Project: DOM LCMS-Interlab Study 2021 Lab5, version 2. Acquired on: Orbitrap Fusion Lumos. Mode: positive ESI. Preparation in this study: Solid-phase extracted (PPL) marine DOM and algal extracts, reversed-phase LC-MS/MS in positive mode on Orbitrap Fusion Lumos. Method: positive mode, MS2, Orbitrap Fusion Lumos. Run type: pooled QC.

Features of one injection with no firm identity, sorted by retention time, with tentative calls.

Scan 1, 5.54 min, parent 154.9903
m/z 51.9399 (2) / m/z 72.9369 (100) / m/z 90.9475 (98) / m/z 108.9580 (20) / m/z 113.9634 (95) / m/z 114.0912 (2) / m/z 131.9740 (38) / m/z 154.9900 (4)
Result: Reads as inorganic or metal-containing ion. Confidence 0.80.

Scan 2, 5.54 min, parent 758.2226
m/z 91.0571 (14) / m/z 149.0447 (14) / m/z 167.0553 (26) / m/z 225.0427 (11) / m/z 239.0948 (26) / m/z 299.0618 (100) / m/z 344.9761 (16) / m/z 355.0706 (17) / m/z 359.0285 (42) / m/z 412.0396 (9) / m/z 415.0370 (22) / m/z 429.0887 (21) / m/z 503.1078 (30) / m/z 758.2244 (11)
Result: Reads as siloxane background ion. Confidence 0.95.

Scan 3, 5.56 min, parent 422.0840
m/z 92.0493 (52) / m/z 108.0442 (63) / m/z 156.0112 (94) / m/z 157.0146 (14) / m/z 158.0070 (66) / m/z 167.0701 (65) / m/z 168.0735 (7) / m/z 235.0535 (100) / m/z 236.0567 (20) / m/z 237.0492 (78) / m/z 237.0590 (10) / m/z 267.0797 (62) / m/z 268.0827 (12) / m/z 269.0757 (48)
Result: Likely formula C18H19N3O5S2 ([M+H]+, ion C18H20N3O5S2+). Class: Benzene and substituted derivatives. Confidence 0.72.
Annotated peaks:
  267.0797 = C12H15N2O3S+
  237.0492 = C10H9N2O5+
  235.0535 = C11H11N2O2S+
  167.0701 = C9H11O3+
  156.0112 = C6H6NO2S+
  108.0442 = C6H6NO+
  92.0493 = C6H6N+

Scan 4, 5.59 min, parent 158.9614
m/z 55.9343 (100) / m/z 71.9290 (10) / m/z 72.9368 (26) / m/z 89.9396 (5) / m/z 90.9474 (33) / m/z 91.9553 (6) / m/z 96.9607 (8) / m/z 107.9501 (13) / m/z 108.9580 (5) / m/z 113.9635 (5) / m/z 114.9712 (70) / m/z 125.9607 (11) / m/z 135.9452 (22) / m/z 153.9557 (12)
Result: Reads as inorganic or metal-containing ion. Confidence 0.80.

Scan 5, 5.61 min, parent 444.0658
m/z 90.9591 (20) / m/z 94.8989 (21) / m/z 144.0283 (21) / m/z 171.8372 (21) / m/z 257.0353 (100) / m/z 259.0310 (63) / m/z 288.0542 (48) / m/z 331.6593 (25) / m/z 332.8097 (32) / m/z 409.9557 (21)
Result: Likely formula C18H19N3O5S2 ([M+Na]+, ion C18H19N3NaO5S2+). This ion alone may not settle the call. Confidence 0.72.
Annotated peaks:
  288.0542 = C12H13N2NaO3S+•
  257.0353 = C11H10N2NaO2S+
  144.0283 = C5H6NO4+

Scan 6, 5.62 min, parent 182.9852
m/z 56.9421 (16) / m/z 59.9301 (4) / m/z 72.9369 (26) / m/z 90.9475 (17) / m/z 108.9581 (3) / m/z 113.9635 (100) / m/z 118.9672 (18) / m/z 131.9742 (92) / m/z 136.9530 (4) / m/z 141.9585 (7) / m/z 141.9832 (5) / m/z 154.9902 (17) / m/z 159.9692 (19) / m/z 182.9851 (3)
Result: Reads as inorganic or metal-containing ion. Confidence 0.80.

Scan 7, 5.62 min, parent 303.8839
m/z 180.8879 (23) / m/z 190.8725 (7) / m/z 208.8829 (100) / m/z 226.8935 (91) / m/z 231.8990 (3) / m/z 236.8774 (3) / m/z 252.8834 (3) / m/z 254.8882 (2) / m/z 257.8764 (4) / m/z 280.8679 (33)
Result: Reads as inorganic or metal-containing ion. Confidence 0.80.

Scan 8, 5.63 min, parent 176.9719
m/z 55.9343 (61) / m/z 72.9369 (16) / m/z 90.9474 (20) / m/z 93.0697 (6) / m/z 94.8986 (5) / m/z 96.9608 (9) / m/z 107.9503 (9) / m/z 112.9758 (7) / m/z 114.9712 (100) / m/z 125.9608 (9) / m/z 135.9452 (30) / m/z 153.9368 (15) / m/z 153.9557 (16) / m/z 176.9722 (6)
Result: Reads as inorganic or metal-containing ion. Confidence 0.80.

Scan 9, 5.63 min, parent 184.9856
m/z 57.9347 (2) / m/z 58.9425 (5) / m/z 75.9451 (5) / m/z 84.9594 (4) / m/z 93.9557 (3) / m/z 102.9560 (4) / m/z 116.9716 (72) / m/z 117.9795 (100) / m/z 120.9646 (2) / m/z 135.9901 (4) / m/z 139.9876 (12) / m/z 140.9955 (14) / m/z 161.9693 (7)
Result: Reads as inorganic or metal-containing ion. Confidence 0.80.

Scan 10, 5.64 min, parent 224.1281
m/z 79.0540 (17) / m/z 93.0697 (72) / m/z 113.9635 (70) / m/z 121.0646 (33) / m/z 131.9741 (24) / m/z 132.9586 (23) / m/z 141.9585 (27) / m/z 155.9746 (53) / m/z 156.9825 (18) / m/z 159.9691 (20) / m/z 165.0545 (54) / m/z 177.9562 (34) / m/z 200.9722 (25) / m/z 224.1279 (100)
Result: Best ion formula, uncertain: C12H18NO3+. Much of the strong signal is not assigned to this ion.

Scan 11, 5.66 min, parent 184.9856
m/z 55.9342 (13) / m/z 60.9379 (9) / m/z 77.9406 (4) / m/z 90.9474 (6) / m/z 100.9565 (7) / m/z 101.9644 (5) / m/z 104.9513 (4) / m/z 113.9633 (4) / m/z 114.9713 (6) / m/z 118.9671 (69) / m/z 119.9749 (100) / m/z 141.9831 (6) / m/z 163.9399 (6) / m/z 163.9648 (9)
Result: Reads as inorganic or metal-containing ion. Confidence 0.80.

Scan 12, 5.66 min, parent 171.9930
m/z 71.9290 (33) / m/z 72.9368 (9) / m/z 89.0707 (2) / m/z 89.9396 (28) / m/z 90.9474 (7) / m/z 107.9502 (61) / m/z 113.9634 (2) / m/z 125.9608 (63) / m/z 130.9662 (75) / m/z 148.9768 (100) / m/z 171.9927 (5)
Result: Reads as inorganic or metal-containing ion. Confidence 0.80.

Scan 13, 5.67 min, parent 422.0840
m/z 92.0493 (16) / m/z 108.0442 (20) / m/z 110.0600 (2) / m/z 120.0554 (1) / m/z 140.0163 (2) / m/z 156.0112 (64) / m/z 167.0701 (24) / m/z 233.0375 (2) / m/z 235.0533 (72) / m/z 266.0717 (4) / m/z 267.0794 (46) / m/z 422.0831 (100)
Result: Likely formula C18H19N3O5S2 ([M+H]+, ion C18H20N3O5S2+). Class: Benzene and substituted derivatives. Confidence 0.77.
Annotated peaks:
  422.0831 = precursor
  267.0794 = C12H15N2O3S+
  235.0533 = C11H11N2O2S+
  167.0701 = C9H11O3+
  156.0112 = C6H6NO2S+
  108.0442 = C6H6NO+
  92.0493 = C6H6N+

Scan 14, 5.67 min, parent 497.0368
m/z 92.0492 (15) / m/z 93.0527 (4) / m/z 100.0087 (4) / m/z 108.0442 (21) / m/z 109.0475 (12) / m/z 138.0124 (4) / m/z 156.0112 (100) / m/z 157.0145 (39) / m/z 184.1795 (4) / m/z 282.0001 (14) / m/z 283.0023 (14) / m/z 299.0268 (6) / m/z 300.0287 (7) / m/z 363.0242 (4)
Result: Likely formula C17H16N6O6S3 ([M+H]+, ion C17H17N6O6S3+). Class: Benzene and substituted derivatives. This scan alone may not settle the call. Confidence 0.92.
Annotated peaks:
  299.0268 = C10H11N4O3S2+
  282.0001 = C10H8N3O3S2+
  156.0112 = C6H6NO2S+
  108.0442 = C6H6NO+
  92.0492 = C6H6N+

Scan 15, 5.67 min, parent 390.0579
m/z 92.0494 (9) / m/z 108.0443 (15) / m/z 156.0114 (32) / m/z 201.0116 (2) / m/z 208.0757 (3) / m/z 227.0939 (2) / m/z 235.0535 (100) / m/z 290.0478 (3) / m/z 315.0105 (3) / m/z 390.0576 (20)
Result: Likely formula C17H15N3O4S2 ([M+H]+, ion C17H16N3O4S2+). Confidence 0.86.
Annotated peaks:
  390.0576 = precursor
  235.0535 = C11H11N2O2S+
  156.0114 = C6H6NO2S+
  108.0443 = C6H6NO+
  92.0494 = C6H6N+

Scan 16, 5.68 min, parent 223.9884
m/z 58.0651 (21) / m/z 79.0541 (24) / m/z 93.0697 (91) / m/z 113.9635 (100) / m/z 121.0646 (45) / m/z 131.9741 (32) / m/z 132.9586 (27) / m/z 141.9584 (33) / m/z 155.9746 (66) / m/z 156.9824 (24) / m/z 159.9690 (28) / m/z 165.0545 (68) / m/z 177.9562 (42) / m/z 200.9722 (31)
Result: Reads as inorganic or metal-containing ion. Confidence 0.80.

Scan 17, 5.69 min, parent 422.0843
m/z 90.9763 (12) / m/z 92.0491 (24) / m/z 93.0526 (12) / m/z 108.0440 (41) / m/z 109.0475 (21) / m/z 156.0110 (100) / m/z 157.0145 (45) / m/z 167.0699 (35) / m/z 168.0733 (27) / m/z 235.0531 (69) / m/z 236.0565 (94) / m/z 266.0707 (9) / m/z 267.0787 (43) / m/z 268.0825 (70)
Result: Likely formula C18H19N3O5S2 ([M+H]+, ion C18H20N3O5S2+). Class: Benzene and substituted derivatives. This scan alone may not settle the call. Confidence 0.72.
Annotated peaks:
  267.0787 = C12H15N2O3S+
  236.0565 = C12H14NS2+
  235.0531 = C11H11N2O2S+
  167.0699 = C9H11O3+
  156.0110 = C6H6NO2S+
  108.0440 = C6H6NO+
  92.0491 = C6H6N+

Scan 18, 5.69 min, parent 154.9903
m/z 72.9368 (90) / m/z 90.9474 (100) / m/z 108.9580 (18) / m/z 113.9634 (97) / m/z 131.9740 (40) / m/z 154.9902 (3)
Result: Reads as inorganic or metal-containing ion. Confidence 0.80.

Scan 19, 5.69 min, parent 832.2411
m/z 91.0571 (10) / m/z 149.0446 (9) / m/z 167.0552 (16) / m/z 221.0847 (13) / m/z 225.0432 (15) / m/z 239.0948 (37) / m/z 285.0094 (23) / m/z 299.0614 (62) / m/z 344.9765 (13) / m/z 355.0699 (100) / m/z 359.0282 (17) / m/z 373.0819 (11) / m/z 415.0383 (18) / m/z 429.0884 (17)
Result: Reads as siloxane background ion. Confidence 0.95.

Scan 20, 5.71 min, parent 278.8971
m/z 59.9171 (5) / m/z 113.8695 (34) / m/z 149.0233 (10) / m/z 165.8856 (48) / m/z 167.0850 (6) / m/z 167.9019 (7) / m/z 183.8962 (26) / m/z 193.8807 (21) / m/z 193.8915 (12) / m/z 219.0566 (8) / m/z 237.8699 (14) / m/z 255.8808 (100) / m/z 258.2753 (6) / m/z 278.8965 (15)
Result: Reads as inorganic or metal-containing ion. Confidence 0.80.

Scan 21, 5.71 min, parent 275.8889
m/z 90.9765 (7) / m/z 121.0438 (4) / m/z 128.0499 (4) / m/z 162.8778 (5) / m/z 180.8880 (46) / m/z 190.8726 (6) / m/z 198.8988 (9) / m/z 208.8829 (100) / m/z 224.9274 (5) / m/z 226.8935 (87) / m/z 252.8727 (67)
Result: Reads as inorganic or metal-containing ion. Confidence 0.80.

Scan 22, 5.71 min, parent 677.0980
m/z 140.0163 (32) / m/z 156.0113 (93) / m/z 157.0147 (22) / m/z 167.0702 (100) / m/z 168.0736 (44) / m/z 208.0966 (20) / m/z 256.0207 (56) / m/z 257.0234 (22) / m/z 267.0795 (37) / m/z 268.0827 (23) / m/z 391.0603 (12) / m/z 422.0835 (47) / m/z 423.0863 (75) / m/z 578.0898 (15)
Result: By mass alone: 167.0702 C9H11O3+.

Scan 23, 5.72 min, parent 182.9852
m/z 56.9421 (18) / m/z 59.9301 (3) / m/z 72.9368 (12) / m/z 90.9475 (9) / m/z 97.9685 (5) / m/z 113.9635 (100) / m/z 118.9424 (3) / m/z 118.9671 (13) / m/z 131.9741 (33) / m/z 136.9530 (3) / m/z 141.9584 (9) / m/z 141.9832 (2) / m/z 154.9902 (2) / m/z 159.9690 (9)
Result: Reads as inorganic or metal-containing ion. Confidence 0.80.

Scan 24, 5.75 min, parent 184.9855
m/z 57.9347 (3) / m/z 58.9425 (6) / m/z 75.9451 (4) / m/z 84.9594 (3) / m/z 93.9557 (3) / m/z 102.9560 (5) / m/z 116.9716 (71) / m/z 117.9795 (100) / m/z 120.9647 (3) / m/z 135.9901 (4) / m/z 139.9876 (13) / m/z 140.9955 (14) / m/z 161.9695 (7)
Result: Reads as inorganic or metal-containing ion. Confidence 0.80.

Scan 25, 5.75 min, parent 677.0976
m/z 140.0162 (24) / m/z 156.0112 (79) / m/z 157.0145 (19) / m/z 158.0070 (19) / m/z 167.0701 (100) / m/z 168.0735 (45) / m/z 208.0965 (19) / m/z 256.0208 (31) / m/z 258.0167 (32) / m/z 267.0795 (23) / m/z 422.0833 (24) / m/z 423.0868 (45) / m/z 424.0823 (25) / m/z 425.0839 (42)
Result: By mass alone: 167.0701 C9H11O3+.

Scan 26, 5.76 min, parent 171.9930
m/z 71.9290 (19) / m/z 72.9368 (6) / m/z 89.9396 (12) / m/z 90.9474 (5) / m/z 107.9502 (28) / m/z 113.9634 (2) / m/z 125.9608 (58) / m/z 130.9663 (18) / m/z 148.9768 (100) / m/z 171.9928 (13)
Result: Reads as inorganic or metal-containing ion. Confidence 0.80.

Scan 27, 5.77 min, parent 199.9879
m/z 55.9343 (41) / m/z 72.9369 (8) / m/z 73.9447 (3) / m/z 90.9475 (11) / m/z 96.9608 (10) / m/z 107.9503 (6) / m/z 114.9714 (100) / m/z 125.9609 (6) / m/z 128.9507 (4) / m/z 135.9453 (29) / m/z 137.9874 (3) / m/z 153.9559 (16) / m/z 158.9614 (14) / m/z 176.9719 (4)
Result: Reads as inorganic or metal-containing ion. Confidence 0.80.

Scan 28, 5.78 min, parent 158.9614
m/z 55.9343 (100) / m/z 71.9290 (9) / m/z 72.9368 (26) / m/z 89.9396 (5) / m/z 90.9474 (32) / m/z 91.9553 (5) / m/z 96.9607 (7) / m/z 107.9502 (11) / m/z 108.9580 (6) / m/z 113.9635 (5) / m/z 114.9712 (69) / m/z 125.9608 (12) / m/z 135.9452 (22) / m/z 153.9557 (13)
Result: Reads as inorganic or metal-containing ion. Confidence 0.80.

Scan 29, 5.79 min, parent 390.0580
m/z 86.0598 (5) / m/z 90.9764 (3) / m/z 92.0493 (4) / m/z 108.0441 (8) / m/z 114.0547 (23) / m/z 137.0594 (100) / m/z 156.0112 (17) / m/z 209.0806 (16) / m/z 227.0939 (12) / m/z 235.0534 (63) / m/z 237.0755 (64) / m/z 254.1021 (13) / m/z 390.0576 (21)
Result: Likely formula C17H15N3O4S2 ([M+H]+, ion C17H16N3O4S2+). This scan alone may not settle the call. Confidence 0.79.
Annotated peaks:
  390.0576 = precursor
  235.0534 = C11H11N2O2S+
  227.0939 = C14H13NO2+•
  209.0806 = C11H13O4+
  156.0112 = C6H6NO2S+
  137.0594 = C8H9O2+
  114.0547 = C5H8NO2+
  108.0441 = C6H6NO+
  92.0493 = C6H6N+
  86.0598 = C4H8NO+
